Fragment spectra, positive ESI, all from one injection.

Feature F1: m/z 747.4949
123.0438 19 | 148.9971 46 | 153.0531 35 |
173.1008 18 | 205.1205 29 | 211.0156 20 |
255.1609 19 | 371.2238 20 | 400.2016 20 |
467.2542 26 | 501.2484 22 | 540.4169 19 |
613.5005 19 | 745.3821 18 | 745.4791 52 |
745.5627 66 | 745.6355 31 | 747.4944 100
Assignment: Best ion formula, uncertain: C41H73NaO8P+. This scan alone may not settle the call. Elutes at 834 s.

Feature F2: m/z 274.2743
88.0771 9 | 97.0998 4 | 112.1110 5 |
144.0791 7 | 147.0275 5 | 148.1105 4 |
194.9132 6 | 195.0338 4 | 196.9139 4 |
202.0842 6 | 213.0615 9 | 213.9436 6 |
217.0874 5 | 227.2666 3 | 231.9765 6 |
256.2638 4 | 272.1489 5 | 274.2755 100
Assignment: Best ion formula, uncertain: C16H36NO2+. Elutes at 835 s.

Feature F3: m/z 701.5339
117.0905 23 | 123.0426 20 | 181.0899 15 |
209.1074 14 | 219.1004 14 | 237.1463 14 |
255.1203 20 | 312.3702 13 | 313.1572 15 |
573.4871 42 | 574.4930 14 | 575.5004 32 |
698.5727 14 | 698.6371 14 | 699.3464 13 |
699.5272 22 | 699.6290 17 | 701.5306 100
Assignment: Unknown. Elutes at 834 s.

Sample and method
Species: Citrus sinensis
Instrument: maXis 4G
Preparation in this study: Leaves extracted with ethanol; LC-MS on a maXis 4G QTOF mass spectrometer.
Material: leaf
Method: maXis 4G LC-MS
Extract: ethanol
Dataset: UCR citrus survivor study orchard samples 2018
